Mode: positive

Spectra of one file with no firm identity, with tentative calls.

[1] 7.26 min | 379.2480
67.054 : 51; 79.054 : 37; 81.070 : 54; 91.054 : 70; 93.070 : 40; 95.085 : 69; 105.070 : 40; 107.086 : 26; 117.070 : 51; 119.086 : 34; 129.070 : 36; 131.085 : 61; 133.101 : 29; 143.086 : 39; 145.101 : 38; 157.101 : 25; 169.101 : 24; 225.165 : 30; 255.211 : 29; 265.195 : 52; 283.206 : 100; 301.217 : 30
Ion C22H35O5+, likely [M+H]+ of C22H34O5; structure open. Class: Prenol lipids.
Assigned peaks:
- 67.054 C5H7+
- 79.054 C6H7+
- 81.070 C6H9+
- 91.054 C7H7+
- 93.070 C7H9+
- 95.085 C7H11+
- 105.070 C8H9+
- 107.086 C8H11+
- 117.070 C9H9+
- 119.086 C9H11+
- 129.070 C10H9+
- 131.085 C10H11+
- 133.101 C10H13+
- 143.086 C11H11+
- 145.101 C11H13+
- 157.101 C12H13+
- 169.101 C13H13+
- 255.211 C19H27+
- 265.195 C20H25+
- 283.206 C20H27O+ (C2H8O4 lost)
- 301.217 C20H29O2+ (C2H6O3 lost)

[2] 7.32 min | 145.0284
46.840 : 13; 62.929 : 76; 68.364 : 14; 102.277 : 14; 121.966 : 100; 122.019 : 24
Likely inorganic or metal-containing ion. This scan alone may not settle the call.

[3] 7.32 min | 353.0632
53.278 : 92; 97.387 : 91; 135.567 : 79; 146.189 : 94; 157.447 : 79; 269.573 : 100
Composition C17H14NaO7+; not identified further. This ion alone may not settle the call. Some main peaks are unassigned, so the spectrum may be mixed.

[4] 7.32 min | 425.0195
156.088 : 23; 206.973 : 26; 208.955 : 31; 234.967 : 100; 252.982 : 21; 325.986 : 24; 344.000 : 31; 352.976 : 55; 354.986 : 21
Likely inorganic or metal-containing ion.

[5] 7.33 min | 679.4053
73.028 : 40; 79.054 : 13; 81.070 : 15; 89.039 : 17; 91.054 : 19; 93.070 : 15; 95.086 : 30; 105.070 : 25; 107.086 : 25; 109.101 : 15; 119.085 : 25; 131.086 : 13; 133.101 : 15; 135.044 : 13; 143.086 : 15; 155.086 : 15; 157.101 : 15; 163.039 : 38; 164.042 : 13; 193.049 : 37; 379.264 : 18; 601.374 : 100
Ion C37H59O11+, likely [M+H]+ of C37H58O11; structure open.
Structure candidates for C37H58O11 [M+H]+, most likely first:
- CC(=O)OC(C1CC(C)C2C(O)(O1)C(O)C1(C)C3=CCC4C(C)(C)C(OC5OCC(O)C(O)C5O)CCC45CC35CCC21C)C(C)(C)O 0.30
- 12beta-Acetoxycimigenol 3-o-xylopyranoside, CC(=O)OC1CC23CC24CCC(OC2OCC(O)C(O)C2O)C(C)(C)C4CCC3C2(C)C(O)C34OC(CC(C)C3C12C)C(C(C)(C)O)O4 0.15
- CC(=O)OC(C)(C)C1OC23OC1CC(C)C2C1(C)CCC24CC25CCC(OC2OCC(O)C(O)C2O)C(C)(C)C5CC(O)C4C1(C)C3O 0.07
- none of these 0.48
Assigned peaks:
- 73.028 C3H5O2+
- 79.054 C6H7+
- 81.070 C6H9+
- 89.039 C7H5+
- 91.054 C7H7+
- 93.070 C7H9+
- 95.086 C7H11+
- 105.070 C8H9+
- 107.086 C8H11+
- 109.101 C8H13+
- 119.085 C9H11+
- 131.086 C10H11+
- 133.101 C10H13+
- 135.044 C8H7O2+
- 143.086 C11H11+
- 155.086 C12H11+
- 157.101 C12H13+
- 163.039 C9H7O3+
- 193.049 C10H9O4+
- 379.264 C26H35O2+
- 601.374 C35H53O8+ (C2H6O3 lost)

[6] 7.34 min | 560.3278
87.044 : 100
Ion formula probably C24H50NO13+. Class: Carboxylic acids and derivatives.
Structure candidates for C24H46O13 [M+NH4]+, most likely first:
- CC(=O)OCCOCCOCCOCCOCCOCCOCCOCCOCCOCCOC(C)=O 0.13
- none of these 0.87
Assigned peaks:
- 87.044 C4H7O2+

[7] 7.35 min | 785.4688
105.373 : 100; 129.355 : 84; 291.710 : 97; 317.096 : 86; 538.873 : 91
Composition C41H69O14+; not identified further. This scan alone may not settle the call. Some main peaks are unassigned, so the spectrum may be mixed.

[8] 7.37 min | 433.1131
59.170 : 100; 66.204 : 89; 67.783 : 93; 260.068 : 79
Composition C21H21O10+; not identified further. This ion alone may not settle the call. Some main peaks are unassigned, so the spectrum may be mixed.
